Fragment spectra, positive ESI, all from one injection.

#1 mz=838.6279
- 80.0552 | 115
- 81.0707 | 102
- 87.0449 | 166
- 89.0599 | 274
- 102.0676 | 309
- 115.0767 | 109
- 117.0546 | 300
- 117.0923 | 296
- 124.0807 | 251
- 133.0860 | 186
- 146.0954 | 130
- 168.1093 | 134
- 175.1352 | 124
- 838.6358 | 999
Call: Fragments with one fitting formula: 133.0860 C6H13O3+, 117.0546 C5H9O3+, 89.0599 C4H9O2+, 87.0449 C4H7O2+, 81.0707 C6H9+. Possible markers: 133.0860 (polyethylene glycol unit), 89.0599 (polyethylene glycol unit). Retention 6.3 min.

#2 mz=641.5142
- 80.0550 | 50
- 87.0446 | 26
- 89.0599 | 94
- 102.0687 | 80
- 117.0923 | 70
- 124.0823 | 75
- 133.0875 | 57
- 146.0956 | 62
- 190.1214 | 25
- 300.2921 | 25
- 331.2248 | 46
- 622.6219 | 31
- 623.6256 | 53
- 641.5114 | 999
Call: Best ion formula, uncertain: C39H70NaO5+. Another ion of the same compound would help confirm this. Retention 6.8 min.

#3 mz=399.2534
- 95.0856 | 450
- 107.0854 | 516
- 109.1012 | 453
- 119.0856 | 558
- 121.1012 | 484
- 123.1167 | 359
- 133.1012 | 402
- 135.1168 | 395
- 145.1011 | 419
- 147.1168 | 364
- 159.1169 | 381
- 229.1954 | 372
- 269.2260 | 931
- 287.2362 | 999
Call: Best ion formula, uncertain: C18H40O7P+. A better scan would help confirm this. Estimated probability 0.64. Retention 5.1 min.
Fragment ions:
  229.1954 = C17H25+
  159.1169 = C12H15+
  147.1168 = C11H15+
  145.1011 = C11H13+
  135.1168 = C10H15+
  133.1012 = C10H13+
  123.1167 = C9H15+
  121.1012 = C9H13+
  119.0856 = C9H11+
  109.1012 = C8H13+
  107.0854 = C8H11+
  95.0856 = C7H11+

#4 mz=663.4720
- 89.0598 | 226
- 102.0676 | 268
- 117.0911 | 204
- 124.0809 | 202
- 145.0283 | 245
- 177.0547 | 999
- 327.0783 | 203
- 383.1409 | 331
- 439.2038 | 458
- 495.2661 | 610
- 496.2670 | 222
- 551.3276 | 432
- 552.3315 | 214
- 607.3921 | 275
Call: Fragments with one fitting formula: 117.0911 C6H13O2+, 89.0598 C4H9O2+. Possible markers: 89.0598 (polyethylene glycol unit). Retention 6.2 min.

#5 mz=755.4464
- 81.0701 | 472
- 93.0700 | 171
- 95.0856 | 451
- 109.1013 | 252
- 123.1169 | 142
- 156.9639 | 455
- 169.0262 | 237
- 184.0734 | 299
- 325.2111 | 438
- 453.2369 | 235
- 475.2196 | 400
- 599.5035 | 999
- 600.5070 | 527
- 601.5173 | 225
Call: Fragments with one fitting formula: 123.1169 C9H15+, 109.1013 C8H13+, 95.0856 C7H11+, 93.0700 C7H9+, 81.0701 C6H9+. Retention 6.6 min.

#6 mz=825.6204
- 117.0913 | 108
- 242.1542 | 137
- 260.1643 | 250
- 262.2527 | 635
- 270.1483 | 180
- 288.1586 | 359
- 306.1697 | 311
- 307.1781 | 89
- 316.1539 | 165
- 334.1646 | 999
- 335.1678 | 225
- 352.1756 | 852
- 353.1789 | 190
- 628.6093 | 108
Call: Fragments with one fitting formula: 117.0913 C6H13O2+. Retention 6.5 min.

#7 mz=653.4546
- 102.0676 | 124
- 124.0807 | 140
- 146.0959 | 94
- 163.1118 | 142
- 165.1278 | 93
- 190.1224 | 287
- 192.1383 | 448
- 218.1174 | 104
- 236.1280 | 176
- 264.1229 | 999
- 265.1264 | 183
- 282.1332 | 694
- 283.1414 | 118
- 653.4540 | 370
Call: Fragments with one fitting formula: 165.1278 C11H17O+, 163.1118 C11H15O+, 146.0959 C10H12N+. Retention 6.8 min.

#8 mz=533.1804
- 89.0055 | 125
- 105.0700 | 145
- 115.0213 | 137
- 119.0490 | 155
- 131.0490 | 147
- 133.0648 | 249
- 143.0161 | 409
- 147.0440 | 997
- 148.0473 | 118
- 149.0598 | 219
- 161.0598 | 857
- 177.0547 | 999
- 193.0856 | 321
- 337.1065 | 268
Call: Fragments with one fitting formula: 105.0700 C8H9+. Formula candidates: C22H33N2O11S+, score 0.17. Retention 5.0 min.

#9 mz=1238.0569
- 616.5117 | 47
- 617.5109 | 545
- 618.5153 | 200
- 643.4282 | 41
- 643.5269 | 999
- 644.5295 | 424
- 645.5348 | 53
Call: Best ion formula, uncertain: C78H141O10+. Another ion of the same compound would help confirm this. Some main peaks are unassigned, so the spectrum may be mixed. Retention 6.5 min.

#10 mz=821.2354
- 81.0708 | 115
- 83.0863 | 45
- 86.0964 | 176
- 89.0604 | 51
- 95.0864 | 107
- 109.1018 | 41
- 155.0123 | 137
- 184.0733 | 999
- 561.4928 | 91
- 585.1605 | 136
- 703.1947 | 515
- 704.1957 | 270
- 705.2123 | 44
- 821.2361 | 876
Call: Fragments with one fitting formula: 95.0864 C7H11+, 89.0604 C4H9O2+, 86.0964 C5H12N+. Retention 5.3 min.

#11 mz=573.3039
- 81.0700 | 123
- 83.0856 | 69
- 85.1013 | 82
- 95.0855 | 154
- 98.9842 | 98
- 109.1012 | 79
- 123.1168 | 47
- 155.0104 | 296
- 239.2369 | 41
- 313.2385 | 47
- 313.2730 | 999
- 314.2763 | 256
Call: Likely the lipid LPI 16:0 (C25H49O12P, [M+H]+). Estimated probability 0.86. Retention 5.0 min.
Fragment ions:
  313.2730 = C19H37O3+
  313.2385 = C18H33O4+
  239.2369 = C16H31O+
  155.0104 = C3H8O5P+
  123.1168 = C9H15+
  109.1012 = C8H13+
  98.9842 = H4O4P+
  95.0855 = C7H11+
  85.1013 = C6H13+
  83.0856 = C6H11+
  81.0700 = C6H9+

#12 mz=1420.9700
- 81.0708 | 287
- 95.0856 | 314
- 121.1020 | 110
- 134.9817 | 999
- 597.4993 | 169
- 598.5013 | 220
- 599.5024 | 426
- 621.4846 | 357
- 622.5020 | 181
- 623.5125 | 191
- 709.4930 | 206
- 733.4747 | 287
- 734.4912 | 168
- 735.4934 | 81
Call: Fragments with one fitting formula: 121.1020 C9H13+, 95.0856 C7H11+, 81.0708 C6H9+. Retention 6.4 min.

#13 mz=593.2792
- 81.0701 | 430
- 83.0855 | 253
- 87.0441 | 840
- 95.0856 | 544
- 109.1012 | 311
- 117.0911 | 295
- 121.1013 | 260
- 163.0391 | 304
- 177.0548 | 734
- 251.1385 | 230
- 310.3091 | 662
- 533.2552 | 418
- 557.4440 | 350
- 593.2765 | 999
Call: Best ion formula, uncertain: C35H37N4O5+. A better scan would help confirm this. Estimated probability 0.74. Retention 5.8 min.
Fragment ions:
  593.2765 = C35H37N4O5+ precursor
  533.2552 = C33H33N4O3+ (loss of C2H4O2)
  251.1385 = C13H19N2O3+
  177.0548 = C10H9O3+
  163.0391 = C9H7O3+
  121.1013 = C9H13+
  117.0911 = C6H13O2+
  109.1012 = C8H13+
  95.0856 = C7H11+
  87.0441 = C4H7O2+
  83.0855 = C6H11+
  81.0701 = C6H9+

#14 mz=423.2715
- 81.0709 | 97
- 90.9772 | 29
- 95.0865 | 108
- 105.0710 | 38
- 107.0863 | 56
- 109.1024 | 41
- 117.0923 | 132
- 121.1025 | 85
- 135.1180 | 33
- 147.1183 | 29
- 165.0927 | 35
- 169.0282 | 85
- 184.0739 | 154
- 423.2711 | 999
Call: Fragments with one fitting formula: 107.0863 C8H11+. Retention 5.1 min.

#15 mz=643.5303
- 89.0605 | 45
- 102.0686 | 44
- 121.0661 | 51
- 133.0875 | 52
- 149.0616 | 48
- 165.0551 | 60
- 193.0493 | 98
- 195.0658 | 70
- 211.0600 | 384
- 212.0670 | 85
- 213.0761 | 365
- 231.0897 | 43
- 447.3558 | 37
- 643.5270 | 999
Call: Fragments with one fitting formula: 89.0605 C4H9O2+. Retention 6.7 min.

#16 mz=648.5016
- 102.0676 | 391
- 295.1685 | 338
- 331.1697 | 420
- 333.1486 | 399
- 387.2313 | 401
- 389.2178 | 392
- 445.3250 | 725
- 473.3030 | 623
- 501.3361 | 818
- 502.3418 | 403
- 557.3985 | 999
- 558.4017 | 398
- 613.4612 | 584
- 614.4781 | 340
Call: Unknown. Retention 6.7 min.

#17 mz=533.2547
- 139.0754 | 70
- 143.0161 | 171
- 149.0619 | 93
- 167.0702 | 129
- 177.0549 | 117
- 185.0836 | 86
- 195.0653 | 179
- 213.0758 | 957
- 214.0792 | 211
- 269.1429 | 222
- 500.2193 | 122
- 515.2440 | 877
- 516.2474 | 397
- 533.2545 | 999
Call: Precursor loses H2O to 515.2440. Retention 5.8 min.

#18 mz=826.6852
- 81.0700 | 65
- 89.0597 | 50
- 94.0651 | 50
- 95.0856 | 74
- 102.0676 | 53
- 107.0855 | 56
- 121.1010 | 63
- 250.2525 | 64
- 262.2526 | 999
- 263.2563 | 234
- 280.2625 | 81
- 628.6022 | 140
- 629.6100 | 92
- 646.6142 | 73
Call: Fragments with one fitting formula: 121.1010 C9H13+, 107.0855 C8H11+, 95.0856 C7H11+, 89.0597 C4H9O2+, 81.0700 C6H9+. Retention 6.1 min.

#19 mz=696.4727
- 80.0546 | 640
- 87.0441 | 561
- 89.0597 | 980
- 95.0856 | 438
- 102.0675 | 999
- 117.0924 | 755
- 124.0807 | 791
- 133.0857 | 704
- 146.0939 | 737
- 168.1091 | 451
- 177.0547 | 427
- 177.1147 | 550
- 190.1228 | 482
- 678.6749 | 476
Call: Fragments with one fitting formula: 95.0856 C7H11+, 89.0597 C4H9O2+, 87.0441 C4H7O2+. Possible markers: 89.0597 (polyethylene glycol unit). Retention 6.6 min.

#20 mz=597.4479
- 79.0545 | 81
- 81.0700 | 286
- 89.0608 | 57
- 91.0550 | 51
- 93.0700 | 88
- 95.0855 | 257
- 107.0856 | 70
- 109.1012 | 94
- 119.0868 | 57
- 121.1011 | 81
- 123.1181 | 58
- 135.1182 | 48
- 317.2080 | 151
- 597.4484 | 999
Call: Best ion formula, uncertain: C36H62NaO5+. Estimated probability 0.56. Retention 6.5 min.
Possible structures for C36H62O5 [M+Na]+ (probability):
  CCCCCC=CCC=CCCCCCCCC(=O)OOOC(=O)CCCCCCCC=CCC=CCCCCC: 0.27
  not listed: 0.73
Fragment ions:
  597.4484 = C36H62NaO5+ precursor
  317.2080 = C18H30NaO3+
  121.1011 = C9H13+
  109.1012 = C8H13+
  107.0856 = C8H11+
  95.0855 = C7H11+
  93.0700 = C7H9+
  91.0550 = C7H7+
  81.0700 = C6H9+
  79.0545 = C6H7+

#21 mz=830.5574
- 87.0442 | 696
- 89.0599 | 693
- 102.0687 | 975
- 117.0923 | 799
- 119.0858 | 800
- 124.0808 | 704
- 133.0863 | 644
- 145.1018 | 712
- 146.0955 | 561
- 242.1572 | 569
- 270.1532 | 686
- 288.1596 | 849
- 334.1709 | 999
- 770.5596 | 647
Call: Fragments with one fitting formula: 145.1018 C11H13+, 133.0863 C6H13O3+, 119.0858 C9H11+, 89.0599 C4H9O2+, 87.0442 C4H7O2+. Possible markers: 133.0863 (polyethylene glycol unit), 89.0599 (polyethylene glycol unit). Retention 6.6 min.

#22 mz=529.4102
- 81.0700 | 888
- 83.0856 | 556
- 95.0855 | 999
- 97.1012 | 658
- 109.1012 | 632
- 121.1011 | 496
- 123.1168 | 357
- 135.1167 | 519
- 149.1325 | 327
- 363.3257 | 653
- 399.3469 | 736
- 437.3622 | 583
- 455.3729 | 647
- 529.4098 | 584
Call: Best ion formula, uncertain: C30H57O7+. Estimated probability 0.56. Retention 5.6 min.
Fragment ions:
  529.4098 = C30H57O7+ precursor
  455.3729 = C27H51O5+ (loss of C3H6O2)
  437.3622 = C27H49O4+ (loss of C3H8O3)
  399.3469 = C24H47O4+
  363.3257 = C24H43O2+
  149.1325 = C11H17+
  135.1167 = C10H15+
  123.1168 = C9H15+
  121.1011 = C9H13+
  109.1012 = C8H13+
  97.1012 = C7H13+
  95.0855 = C7H11+
  83.0856 = C6H11+
  81.0700 = C6H9+

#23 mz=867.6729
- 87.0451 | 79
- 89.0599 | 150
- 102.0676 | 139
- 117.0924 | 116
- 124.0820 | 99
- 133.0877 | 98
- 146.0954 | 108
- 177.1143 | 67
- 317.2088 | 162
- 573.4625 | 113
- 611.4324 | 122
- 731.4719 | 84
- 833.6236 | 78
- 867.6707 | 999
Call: Fragments with one fitting formula: 89.0599 C4H9O2+. Possible markers: 89.0599 (polyethylene glycol unit). Retention 6.4 min.

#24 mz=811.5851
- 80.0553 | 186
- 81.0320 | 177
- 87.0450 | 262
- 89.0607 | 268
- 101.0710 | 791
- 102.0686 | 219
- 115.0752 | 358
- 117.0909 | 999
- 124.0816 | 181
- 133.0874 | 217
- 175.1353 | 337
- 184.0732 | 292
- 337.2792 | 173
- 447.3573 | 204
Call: Fragments with one fitting formula: 101.0710 C4H9N2O+. Retention 6.5 min.

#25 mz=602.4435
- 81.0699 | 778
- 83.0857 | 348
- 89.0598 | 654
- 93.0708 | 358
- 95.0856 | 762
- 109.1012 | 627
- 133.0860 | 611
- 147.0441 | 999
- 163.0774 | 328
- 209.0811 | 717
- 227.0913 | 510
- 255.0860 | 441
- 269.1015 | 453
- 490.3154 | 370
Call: Fragments with one fitting formula: 133.0860 C6H13O3+, 109.1012 C8H13+, 95.0856 C7H11+, 89.0598 C4H9O2+, 83.0857 C6H11+, 81.0699 C6H9+. Possible markers: 133.0860 (polyethylene glycol unit), 89.0598 (polyethylene glycol unit). Retention 6.2 min.

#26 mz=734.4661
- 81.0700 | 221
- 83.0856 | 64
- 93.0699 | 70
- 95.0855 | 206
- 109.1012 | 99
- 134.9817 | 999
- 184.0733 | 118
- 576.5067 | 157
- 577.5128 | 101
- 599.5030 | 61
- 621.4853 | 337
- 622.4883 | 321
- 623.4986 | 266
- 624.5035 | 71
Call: Fragments with one fitting formula: 109.1012 C8H13+, 95.0855 C7H11+, 93.0699 C7H9+, 83.0856 C6H11+, 81.0700 C6H9+. Retention 5.8 min.

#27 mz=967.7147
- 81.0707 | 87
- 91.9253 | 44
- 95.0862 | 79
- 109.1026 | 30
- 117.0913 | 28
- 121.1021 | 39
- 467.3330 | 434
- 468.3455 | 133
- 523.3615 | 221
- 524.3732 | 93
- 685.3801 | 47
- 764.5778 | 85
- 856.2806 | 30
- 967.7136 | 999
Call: Fragments with one fitting formula: 117.0913 C6H13O2+, 95.0862 C7H11+, 81.0707 C6H9+. Retention 6.8 min.

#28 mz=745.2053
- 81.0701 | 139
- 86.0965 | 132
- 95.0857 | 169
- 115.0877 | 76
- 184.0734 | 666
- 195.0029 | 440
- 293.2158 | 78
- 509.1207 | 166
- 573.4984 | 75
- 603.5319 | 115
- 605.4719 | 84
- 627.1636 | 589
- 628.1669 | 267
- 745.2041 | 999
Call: Best ion formula, uncertain: C35H35ClN8O7P+. Estimated probability 0.57. Retention 5.2 min.
Fragment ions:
  745.2041 = C35H35ClN8O7P+ precursor
  95.0857 = C7H11+
  86.0965 = C5H12N+
  81.0701 = C6H9+

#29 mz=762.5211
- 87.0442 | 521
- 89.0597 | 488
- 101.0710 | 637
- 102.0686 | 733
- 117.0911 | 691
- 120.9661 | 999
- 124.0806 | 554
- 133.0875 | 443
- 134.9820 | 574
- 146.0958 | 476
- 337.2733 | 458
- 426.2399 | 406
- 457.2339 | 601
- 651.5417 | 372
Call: Fragments with one fitting formula: 146.0958 C10H12N+, 117.0911 C6H13O2+, 101.0710 C4H9N2O+, 89.0597 C4H9O2+, 87.0442 C4H7O2+. Possible markers: 89.0597 (polyethylene glycol unit). Retention 6.4 min.

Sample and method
Species: Zea mays with Bacillus subtilis
Acquired on: Q-Exactive
Preparation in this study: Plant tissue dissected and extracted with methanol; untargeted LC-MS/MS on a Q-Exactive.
Material: corn plant tissue
Extract: methanol
Treatment: Bacillus subtilis inoculation
Project: Corn-Bacillus Interaction V
Accession: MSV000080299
